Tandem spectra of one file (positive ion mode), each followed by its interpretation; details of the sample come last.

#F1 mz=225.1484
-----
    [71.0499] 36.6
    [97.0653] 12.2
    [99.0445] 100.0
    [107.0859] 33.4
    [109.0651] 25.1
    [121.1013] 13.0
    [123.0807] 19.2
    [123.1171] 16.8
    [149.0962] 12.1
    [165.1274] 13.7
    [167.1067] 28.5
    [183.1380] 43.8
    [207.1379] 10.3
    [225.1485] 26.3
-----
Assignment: Likely formula C13H20O3 ([M+H]+, ion C13H21O3+). Collision energy 27.5.
Annotated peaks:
  m/z 71.0499 C4H7O+ (C9H14O2 lost)
  m/z 97.0653 C6H9O+ (C7H12O2 lost)
  m/z 99.0445 C5H7O2+ (C8H14O lost)
  m/z 107.0859 C8H11+ (C5H10O3 lost)
  m/z 109.0651 C7H9O+ (C6H12O2 lost)
  m/z 121.1013 C9H13+ (C4H8O3 lost)
  m/z 123.0807 C8H11O+ (C5H10O2 lost)
  m/z 123.1171 C9H15+ (C4H6O3 lost)
  m/z 149.0962 C10H13O+ (C3H8O2 lost)
  m/z 165.1274 C11H17O+ (C2H4O2 lost)
  m/z 167.1067 C10H15O2+ (C3H6O lost)
  m/z 183.1380 C11H19O2+ (C2H2O lost)
  m/z 207.1379 C13H19O2+ (H2O lost)
  m/z 225.1485 C13H21O3+ precursor

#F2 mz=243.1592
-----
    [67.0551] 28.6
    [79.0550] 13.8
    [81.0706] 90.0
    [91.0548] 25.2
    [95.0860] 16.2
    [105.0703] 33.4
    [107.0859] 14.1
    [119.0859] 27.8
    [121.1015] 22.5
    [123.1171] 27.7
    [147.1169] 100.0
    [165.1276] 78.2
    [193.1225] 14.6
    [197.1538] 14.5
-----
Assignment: Likely formula C13H22O4 ([M+H]+, ion C13H23O4+). Collision energy 27.5.
Annotated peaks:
  m/z 67.0551 C5H7+ (C8H16O4 lost)
  m/z 79.0550 C6H7+ (C7H16O4 lost)
  m/z 81.0706 C6H9+ (C7H14O4 lost)
  m/z 91.0548 C7H7+ (C6H16O4 lost)
  m/z 95.0860 C7H11+ (C6H12O4 lost)
  m/z 105.0703 C8H9+ (C5H14O4 lost)
  m/z 107.0859 C8H11+ (C5H12O4 lost)
  m/z 119.0859 C9H11+ (C4H12O4 lost)
  m/z 121.1015 C9H13+ (C4H10O4 lost)
  m/z 123.1171 C9H15+ (C4H8O4 lost)
  m/z 147.1169 C11H15+ (C2H8O4 lost)
  m/z 165.1276 C11H17O+ (C2H6O3 lost)
  m/z 193.1225 C12H17O2+ (CH6O2 lost)
  m/z 197.1538 C12H21O2+ (CH2O2 lost)

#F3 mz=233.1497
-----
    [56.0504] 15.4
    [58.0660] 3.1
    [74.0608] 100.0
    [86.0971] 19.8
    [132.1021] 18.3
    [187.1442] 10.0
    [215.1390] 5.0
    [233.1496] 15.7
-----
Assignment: Likely formula C10H20N2O4 ([M+H]+, ion C10H21N2O4+). Collision energy 27.5.
Candidates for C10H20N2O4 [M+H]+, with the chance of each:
  Threonylleucine, CC(C)CC(NC(=O)C(N)C(C)O)C(=O)O (0.30)
  Thr-Ile, CCC(C)C(NC(=O)C(N)C(C)O)C(=O)O (0.10)
  something else (0.60)
Annotated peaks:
  m/z 56.0504 C3H6N+ (C7H15NO4 lost)
  m/z 74.0608 C3H8NO+ (C7H13NO3 lost)
  m/z 86.0971 C5H12N+ (C5H9NO4 lost)
  m/z 132.1021 C6H14NO2+ (C4H7NO2 lost)
  m/z 187.1442 C9H19N2O2+ (CH2O2 lost)
  m/z 215.1390 C10H19N2O3+ (H2O lost)
  m/z 233.1496 C10H21N2O4+ precursor

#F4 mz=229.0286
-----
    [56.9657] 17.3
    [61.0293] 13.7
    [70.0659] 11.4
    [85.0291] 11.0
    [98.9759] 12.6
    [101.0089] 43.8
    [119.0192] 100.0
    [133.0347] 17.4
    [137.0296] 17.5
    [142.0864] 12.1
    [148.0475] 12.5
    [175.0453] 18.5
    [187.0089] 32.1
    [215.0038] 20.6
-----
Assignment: Small ions: 85.0291 C4H5O2+. No confident formula. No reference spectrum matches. Collision energy 27.5.

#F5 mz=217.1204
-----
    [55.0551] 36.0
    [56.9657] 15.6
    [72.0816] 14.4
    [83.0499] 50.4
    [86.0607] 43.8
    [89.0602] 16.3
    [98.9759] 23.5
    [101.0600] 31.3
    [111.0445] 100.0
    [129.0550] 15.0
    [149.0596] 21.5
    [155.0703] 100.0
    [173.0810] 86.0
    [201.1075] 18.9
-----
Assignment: Small ions: 129.0550 C6H9O3+, 111.0445 C6H7O2+, 101.0600 C5H9O2+, 89.0602 C4H9O2+, 86.0607 C4H8NO+, 83.0499 C5H7O+. Possible markers: 89.0602 (polyethylene glycol unit). No confident formula. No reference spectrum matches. Collision energy 27.5.

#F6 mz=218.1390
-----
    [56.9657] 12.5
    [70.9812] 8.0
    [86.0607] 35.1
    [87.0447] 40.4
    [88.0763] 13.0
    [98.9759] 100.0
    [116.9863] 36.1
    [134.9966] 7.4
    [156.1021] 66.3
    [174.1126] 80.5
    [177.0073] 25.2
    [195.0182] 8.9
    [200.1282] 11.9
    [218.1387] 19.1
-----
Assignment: Ion formula probably C10H20NO4+. This spectrum alone may not be enough to confirm it. Collision energy 27.5.
Annotated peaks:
  m/z 86.0607 C4H8NO+ (C6H12O3 lost)
  m/z 87.0447 C4H7O2+ (C6H13NO2 lost)
  m/z 88.0763 C4H10NO+ (C6H10O3 lost)
  m/z 156.1021 C8H14NO2+ (C2H6O2 lost)
  m/z 174.1126 C8H16NO3+ (C2H4O lost)
  m/z 200.1282 C10H18NO3+ (H2O lost)
  m/z 218.1387 C10H20NO4+ precursor

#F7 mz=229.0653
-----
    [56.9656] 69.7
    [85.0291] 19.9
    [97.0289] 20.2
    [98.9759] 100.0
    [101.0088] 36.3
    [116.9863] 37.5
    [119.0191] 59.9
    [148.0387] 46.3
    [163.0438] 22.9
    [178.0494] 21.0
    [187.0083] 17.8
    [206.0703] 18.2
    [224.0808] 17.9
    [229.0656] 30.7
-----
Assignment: Small ions: 97.0289 C5H5O2+, 85.0291 C4H5O2+. No confident formula. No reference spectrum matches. Collision energy 27.5.

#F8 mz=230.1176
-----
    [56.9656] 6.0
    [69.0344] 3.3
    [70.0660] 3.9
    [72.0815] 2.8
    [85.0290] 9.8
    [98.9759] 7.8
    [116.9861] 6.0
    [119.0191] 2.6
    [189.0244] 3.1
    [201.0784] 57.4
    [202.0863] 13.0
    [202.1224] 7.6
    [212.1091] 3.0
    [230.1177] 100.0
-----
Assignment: Likely formula C14H15NO2 ([M+H]+, ion C14H16NO2+). Collision energy 27.5.
Annotated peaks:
  m/z 69.0344 C4H5O+ (C10H11NO lost)
  m/z 70.0660 C4H8N+ (C10H8O2 lost)
  m/z 72.0815 C4H10N+ (C10H6O2 lost)
  m/z 85.0290 C4H5O2+ (C10H11N lost)
  m/z 201.0784 C12H11NO2+•
  m/z 202.0863 C12H12NO2+ (C2H4 lost)
  m/z 202.1224 C13H16NO+ (CO lost)
  m/z 230.1177 C14H16NO2+ precursor

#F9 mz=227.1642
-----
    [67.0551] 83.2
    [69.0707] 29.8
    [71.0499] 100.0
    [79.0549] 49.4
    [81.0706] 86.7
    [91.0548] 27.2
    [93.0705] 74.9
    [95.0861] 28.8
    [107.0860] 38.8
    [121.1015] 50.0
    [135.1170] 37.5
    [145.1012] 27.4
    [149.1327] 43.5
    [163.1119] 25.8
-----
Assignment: Likely formula C13H22O3 ([M+H]+, ion C13H23O3+). Collision energy 27.5.
Annotated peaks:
  m/z 67.0551 C5H7+ (C8H16O3 lost)
  m/z 69.0707 C5H9+ (C8H14O3 lost)
  m/z 71.0499 C4H7O+ (C9H16O2 lost)
  m/z 79.0549 C6H7+ (C7H16O3 lost)
  m/z 81.0706 C6H9+ (C7H14O3 lost)
  m/z 91.0548 C7H7+ (C6H16O3 lost)
  m/z 93.0705 C7H9+ (C6H14O3 lost)
  m/z 95.0861 C7H11+ (C6H12O3 lost)
  m/z 107.0860 C8H11+ (C5H12O3 lost)
  m/z 121.1015 C9H13+ (C4H10O3 lost)
  m/z 135.1170 C10H15+ (C3H8O3 lost)
  m/z 145.1012 C11H13+ (C2H10O3 lost)
  m/z 149.1327 C11H17+ (C2H6O3 lost)
  m/z 163.1119 C11H15O+ (C2H8O2 lost)

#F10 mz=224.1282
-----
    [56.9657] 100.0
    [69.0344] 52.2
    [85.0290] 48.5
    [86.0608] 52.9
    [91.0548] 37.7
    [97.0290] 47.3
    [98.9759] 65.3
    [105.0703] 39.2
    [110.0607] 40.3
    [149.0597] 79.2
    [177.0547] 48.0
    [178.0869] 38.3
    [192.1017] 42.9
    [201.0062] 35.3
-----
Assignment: Ion formula probably C12H18NO3+. Collision energy 27.5.
Annotated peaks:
  m/z 69.0344 C4H5O+ (C8H13NO2 lost)
  m/z 85.0290 C4H5O2+ (C8H13NO lost)
  m/z 86.0608 C4H8NO+ (C8H10O2 lost)
  m/z 91.0548 C7H7+ (C5H11NO3 lost)
  m/z 97.0290 C5H5O2+ (C7H13NO lost)
  m/z 105.0703 C8H9+ (C4H9NO3 lost)
  m/z 110.0607 C6H8NO+ (C6H10O2 lost)
  m/z 149.0597 C9H9O2+ (C3H9NO lost)
  m/z 178.0869 C10H12NO2+ (C2H6O lost)
  m/z 192.1017 C11H14NO2+ (CH4O lost)

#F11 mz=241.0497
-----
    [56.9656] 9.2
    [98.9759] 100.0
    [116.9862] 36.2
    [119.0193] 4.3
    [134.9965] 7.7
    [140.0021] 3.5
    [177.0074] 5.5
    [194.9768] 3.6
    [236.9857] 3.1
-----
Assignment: Probably not a sample metabolite as such: calcium adduct ion, CaC8H13N2O4+. Collision energy 27.5.

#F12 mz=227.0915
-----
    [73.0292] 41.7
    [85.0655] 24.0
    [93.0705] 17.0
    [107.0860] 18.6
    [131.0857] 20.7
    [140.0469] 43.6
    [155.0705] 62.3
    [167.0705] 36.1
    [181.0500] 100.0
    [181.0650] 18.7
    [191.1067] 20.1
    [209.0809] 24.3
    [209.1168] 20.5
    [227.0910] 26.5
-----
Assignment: Tentatively COc1cc(C(=O)CCO)cc(OC)c1O (C11H14O5, [M+H]+). Collision energy 27.5.
Candidates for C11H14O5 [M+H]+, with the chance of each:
  COc1cc(C(=O)CCO)cc(OC)c1O (0.62)
  something else (0.38)
Annotated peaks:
  m/z 73.0292 C3H5O2+ (C8H10O3 lost)
  m/z 85.0655 C5H9O+ (C6H6O4 lost)
  m/z 93.0705 C7H9+ (C4H6O5 lost)
  m/z 107.0860 C8H11+ (C3H4O5 lost)
  m/z 131.0857 C10H11+ (CH4O5 lost)
  m/z 140.0469 C7H8O3+•
  m/z 155.0705 C8H11O3+ (C3H4O2 lost)
  m/z 167.0705 C9H11O3+ (C2H4O2 lost)
  m/z 181.0500 C9H9O4+ (C2H6O lost)
  m/z 209.0809 C11H13O4+ (H2O lost)
  m/z 227.0910 C11H15O5+ precursor

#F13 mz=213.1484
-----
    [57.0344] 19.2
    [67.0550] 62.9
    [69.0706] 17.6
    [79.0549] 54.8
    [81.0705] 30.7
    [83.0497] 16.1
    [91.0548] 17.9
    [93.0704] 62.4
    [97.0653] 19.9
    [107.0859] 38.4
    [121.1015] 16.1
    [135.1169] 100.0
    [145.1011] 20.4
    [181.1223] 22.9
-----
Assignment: Likely formula C12H20O3 ([M+H]+, ion C12H21O3+). Collision energy 27.5.
Annotated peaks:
  m/z 57.0344 C3H5O+ (C9H16O2 lost)
  m/z 67.0550 C5H7+ (C7H14O3 lost)
  m/z 69.0706 C5H9+ (C7H12O3 lost)
  m/z 79.0549 C6H7+ (C6H14O3 lost)
  m/z 81.0705 C6H9+ (C6H12O3 lost)
  m/z 83.0497 C5H7O+ (C7H14O2 lost)
  m/z 91.0548 C7H7+ (C5H14O3 lost)
  m/z 93.0704 C7H9+ (C5H12O3 lost)
  m/z 97.0653 C6H9O+ (C6H12O2 lost)
  m/z 107.0859 C8H11+ (C4H10O3 lost)
  m/z 121.1015 C9H13+ (C3H8O3 lost)
  m/z 135.1169 C10H15+ (C2H6O3 lost)
  m/z 145.1011 C11H13+ (CH8O3 lost)
  m/z 181.1223 C11H17O2+ (CH4O lost)

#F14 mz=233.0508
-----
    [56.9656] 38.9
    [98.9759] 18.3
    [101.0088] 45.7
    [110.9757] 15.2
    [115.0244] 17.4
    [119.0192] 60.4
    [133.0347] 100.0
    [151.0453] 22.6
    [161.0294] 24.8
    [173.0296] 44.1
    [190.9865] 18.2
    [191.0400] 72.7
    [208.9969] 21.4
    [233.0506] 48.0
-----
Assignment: Mass differences fit C2H2O to 191.0400, C2H4O2 to 173.0296, C5H8O4 to 101.0088. No confident formula. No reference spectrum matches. Collision energy 27.5.

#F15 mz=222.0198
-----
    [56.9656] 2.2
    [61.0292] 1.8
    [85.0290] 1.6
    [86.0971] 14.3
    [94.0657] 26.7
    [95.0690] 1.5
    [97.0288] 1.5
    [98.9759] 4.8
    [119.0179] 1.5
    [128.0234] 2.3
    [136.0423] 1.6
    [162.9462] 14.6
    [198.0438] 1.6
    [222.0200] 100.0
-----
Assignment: Ion formula probably C5H13KNO4S+. This spectrum alone may not be enough to confirm it. Collision energy 27.5.
Candidates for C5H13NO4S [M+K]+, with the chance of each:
  choline sulfate, C[N+](C)(C)CCOS(=O)(=O)[O-] (0.46)
  something else (0.54)
Annotated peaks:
  m/z 61.0292 C2H5O2+ (C3H8KNO2S lost)
  m/z 85.0290 C4H5O2+ (CH8KNO2S lost)
  m/z 86.0971 C5H12N+ (HKO4S lost)
  m/z 97.0288 C5H5O2+ (H8KNO2S lost)
  m/z 98.9759 H3O4S+ (C5H10KN lost)
  m/z 136.0423 C4H10NO2S+ (CH3KO2 lost)
  m/z 162.9462 C2H4KO4S+ (C3H9N lost)
  m/z 222.0200 C5H13KNO4S+ precursor

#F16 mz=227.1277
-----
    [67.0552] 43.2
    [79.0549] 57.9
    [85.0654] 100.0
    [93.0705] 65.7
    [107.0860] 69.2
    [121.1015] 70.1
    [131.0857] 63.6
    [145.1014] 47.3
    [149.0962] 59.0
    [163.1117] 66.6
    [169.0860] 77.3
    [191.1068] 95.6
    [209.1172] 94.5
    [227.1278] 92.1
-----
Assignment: Likely formula C12H18O4 ([M+H]+, ion C12H19O4+). Collision energy 27.5.
Candidates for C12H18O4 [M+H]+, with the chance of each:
  12-hydroxyjasmonic acid, O=C(O)CC1CCC(=O)C1CC=CCCO (0.13)
  5-[2-(5-acetyloxolan-2-yl)ethyl]oxolan-2-one, CC(=O)C1CCC(CCC2CCC(=O)O2)O1 (0.03)
  something else (0.84)
Annotated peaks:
  m/z 67.0552 C5H7+ (C7H12O4 lost)
  m/z 79.0549 C6H7+ (C6H12O4 lost)
  m/z 85.0654 C5H9O+ (C7H10O3 lost)
  m/z 93.0705 C7H9+ (C5H10O4 lost)
  m/z 107.0860 C8H11+ (C4H8O4 lost)
  m/z 121.1015 C9H13+ (C3H6O4 lost)
  m/z 131.0857 C10H11+ (C2H8O4 lost)
  m/z 145.1014 C11H13+ (CH6O4 lost)
  m/z 149.0962 C10H13O+ (C2H6O3 lost)
  m/z 163.1117 C11H15O+ (CH2O2 + H2O lost)
  m/z 169.0860 C9H13O3+ (C3H6O lost)
  m/z 191.1068 C12H15O2+ (2 H2O lost)
  m/z 209.1172 C12H17O3+ (H2O lost)
  m/z 227.1278 C12H19O4+ precursor

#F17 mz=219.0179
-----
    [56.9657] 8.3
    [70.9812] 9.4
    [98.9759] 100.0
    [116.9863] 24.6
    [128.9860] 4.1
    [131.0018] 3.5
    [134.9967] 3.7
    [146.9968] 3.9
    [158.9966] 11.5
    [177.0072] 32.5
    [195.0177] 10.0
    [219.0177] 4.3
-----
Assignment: Mass differences fit C2H2O to 177.0072, C2H4O2 to 158.9966. No confident formula. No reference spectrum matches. Collision energy 27.5.

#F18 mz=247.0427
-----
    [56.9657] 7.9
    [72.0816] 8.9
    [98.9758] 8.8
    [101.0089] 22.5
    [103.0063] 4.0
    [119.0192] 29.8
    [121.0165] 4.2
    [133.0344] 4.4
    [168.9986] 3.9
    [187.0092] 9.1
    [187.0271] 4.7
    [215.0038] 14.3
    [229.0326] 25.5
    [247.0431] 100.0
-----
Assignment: Likely formula C7H12O8 ([M+Na]+, ion C7H12NaO8+). Collision energy 27.5.

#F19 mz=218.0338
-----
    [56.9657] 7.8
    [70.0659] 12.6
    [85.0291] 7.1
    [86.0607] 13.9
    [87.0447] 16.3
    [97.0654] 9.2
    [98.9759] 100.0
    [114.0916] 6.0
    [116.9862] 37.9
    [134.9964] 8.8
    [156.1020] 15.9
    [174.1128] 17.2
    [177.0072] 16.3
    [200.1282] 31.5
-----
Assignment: Small ions: 87.0447 C4H7O2+, 86.0607 C4H8NO+, 85.0291 C4H5O2+. No confident formula. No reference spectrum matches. Collision energy 27.5.

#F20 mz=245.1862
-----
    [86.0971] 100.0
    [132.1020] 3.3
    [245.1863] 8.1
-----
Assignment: Tentatively H-Leu-Ile-OH, CCC(C)C(NC(=O)C(N)CC(C)C)C(=O)O or a related isomer (C12H24N2O3, [M+H]+). Collision energy 27.5.
Candidates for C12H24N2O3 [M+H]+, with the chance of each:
  Isoleucylisoleucine, CCC(C)C(N)C(=O)NC(C(=O)O)C(C)CC (0.06)
  Leucylleucine, CC(C)CC(N)C(=O)NC(CC(C)C)C(=O)O (0.05)
  H-Leu-Ile-OH, CCC(C)C(NC(=O)C(N)CC(C)C)C(=O)O (0.05)
  H-Ile-Leu-OH, CCC(C)C(N)C(=O)NC(CC(C)C)C(=O)O (0.04)
  something else (0.80)
Annotated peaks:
  m/z 86.0971 C5H12N+ (C7H13NO3 lost)
  m/z 245.1863 C12H25N2O3+ precursor

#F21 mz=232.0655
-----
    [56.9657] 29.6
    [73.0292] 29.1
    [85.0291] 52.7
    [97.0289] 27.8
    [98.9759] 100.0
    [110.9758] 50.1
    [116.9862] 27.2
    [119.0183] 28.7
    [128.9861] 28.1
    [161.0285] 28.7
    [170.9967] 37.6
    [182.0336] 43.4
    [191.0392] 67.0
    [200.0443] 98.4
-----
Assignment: Small ions: 97.0289 C5H5O2+, 85.0291 C4H5O2+. No confident formula. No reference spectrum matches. Collision energy 27.5.

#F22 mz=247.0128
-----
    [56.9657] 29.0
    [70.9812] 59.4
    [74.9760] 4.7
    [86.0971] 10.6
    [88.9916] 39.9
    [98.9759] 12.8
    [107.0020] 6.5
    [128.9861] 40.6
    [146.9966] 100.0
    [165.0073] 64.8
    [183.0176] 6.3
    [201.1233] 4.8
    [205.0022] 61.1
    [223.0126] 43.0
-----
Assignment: Probably not a sample metabolite as such: calcium adduct ion, CaC7H11O7+. Collision energy 27.5.

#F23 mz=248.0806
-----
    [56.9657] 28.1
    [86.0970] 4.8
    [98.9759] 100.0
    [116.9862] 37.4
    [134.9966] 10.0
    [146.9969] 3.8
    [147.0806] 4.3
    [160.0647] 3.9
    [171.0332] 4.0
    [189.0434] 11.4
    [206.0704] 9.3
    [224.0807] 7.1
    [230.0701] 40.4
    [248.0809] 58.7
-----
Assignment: Probably not a sample metabolite as such: calcium adduct ion, CaC8H18NO5+. Collision energy 27.5.

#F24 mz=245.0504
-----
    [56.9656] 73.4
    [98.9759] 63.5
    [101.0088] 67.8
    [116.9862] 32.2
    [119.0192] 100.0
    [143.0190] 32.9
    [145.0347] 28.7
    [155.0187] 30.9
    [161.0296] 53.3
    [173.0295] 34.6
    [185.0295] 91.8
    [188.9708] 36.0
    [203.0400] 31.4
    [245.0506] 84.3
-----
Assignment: Mass differences fit C2H2O to 203.0400, C2H4O2 to 185.0295. No confident formula. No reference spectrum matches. Collision energy 27.5.

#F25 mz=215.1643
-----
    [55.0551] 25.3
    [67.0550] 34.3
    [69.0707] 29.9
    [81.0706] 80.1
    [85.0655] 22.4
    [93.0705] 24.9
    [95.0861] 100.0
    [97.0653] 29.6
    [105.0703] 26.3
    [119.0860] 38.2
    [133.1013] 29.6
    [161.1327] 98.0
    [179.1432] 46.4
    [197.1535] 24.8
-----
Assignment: Likely formula C12H22O3 ([M+H]+, ion C12H23O3+). Collision energy 27.5.
Annotated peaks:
  m/z 55.0551 C4H7+ (C8H16O3 lost)
  m/z 67.0550 C5H7+ (C7H16O3 lost)
  m/z 69.0707 C5H9+ (C7H14O3 lost)
  m/z 81.0706 C6H9+ (C6H14O3 lost)
  m/z 85.0655 C5H9O+ (C7H14O2 lost)
  m/z 93.0705 C7H9+ (C5H14O3 lost)
  m/z 95.0861 C7H11+ (C5H12O3 lost)
  m/z 97.0653 C6H9O+ (C6H14O2 lost)
  m/z 105.0703 C8H9+ (C4H14O3 lost)
  m/z 119.0860 C9H11+ (C3H12O3 lost)
  m/z 133.1013 C10H13+ (C2H10O3 lost)
  m/z 161.1327 C12H17+ (3 H2O lost)
  m/z 179.1432 C12H19O+ (2 H2O lost)
  m/z 197.1535 C12H21O2+ (H2O lost)

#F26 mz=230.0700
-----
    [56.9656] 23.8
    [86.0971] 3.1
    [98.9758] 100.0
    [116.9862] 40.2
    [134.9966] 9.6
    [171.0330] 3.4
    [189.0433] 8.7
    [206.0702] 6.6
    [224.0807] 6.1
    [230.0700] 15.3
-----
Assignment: Probably not a sample metabolite as such: calcium adduct ion, CaC8H16NO4+. Collision energy 27.5.

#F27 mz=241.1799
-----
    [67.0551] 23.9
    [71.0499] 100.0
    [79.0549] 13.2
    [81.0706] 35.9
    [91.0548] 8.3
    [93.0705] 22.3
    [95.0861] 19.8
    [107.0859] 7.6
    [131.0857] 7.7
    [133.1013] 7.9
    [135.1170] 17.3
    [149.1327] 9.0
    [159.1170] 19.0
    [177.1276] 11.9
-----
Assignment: Likely formula C14H24O3 ([M+H]+, ion C14H25O3+). Collision energy 27.5.
Candidates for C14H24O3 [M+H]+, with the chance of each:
  methyl 12-methoxydodeca-9,11-dienoate, COC=CC=CCCCCCCCC(=O)OC (0.21)
  something else (0.79)
Annotated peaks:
  m/z 67.0551 C5H7+ (C9H18O3 lost)
  m/z 71.0499 C4H7O+ (C10H18O2 lost)
  m/z 79.0549 C6H7+ (C8H18O3 lost)
  m/z 81.0706 C6H9+ (C8H16O3 lost)
  m/z 91.0548 C7H7+ (C7H18O3 lost)
  m/z 93.0705 C7H9+ (C7H16O3 lost)
  m/z 95.0861 C7H11+ (C7H14O3 lost)
  m/z 107.0859 C8H11+ (C6H14O3 lost)
  m/z 131.0857 C10H11+ (C4H14O3 lost)
  m/z 135.1170 C10H15+ (C4H10O3 lost)
  m/z 149.1327 C11H17+ (C3H8O3 lost)
  m/z 159.1170 C12H15+ (C2H10O3 lost)
  m/z 177.1276 C12H17O+ (C2H8O2 lost)

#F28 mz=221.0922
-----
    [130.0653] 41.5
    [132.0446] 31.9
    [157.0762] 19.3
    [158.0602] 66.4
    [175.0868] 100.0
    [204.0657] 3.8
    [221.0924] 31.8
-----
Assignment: Tentatively Oxindolylalanine, NC(CC1C(=O)Nc2ccccc21)C(=O)O (C11H12N2O3, [M+H]+). Likely class: Indoles and derivatives. Collision energy 27.5.
Candidates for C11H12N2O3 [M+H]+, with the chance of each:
  Oxindolylalanine, NC(CC1C(=O)Nc2ccccc21)C(=O)O (0.64)
  O=C(O)C1CC2c3ccccc3NOC2N1 (0.04)
  2-(3-amino-2-oxo-3,4-dihydro-1H-quinolin-4-yl)acetic acid, NC1C(=O)Nc2ccccc2C1CC(=O)O (0.04)
  O=C(O)C1CC2(O)c3ccccc3NC2N1 (0.03)
  something else (0.25)
Annotated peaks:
  m/z 130.0653 C9H8N+ (C2H5NO3 lost)
  m/z 132.0446 C8H6NO+ (C3H7NO2 lost)
  m/z 157.0762 C10H9N2+ (CH2O2 + H2O lost)
  m/z 158.0602 C10H8NO+ (CH5NO2 lost)
  m/z 175.0868 C10H11N2O+ (CH2O2 lost)
  m/z 221.0924 C11H13N2O3+ precursor

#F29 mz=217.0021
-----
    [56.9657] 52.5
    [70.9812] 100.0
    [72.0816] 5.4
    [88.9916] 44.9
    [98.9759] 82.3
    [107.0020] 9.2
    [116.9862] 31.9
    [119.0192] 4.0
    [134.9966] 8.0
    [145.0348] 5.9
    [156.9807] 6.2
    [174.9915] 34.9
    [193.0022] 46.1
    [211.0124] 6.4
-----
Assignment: Probably not a sample metabolite as such: calcium adduct ion, CaC6H9O6+. Collision energy 27.5.

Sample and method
Species named by the depositors: Boehmeria nivea
Instrument: Q Exactive
Dataset: Reference metabolome of Boehmeria nivea, several tissues, redundant spectra removed
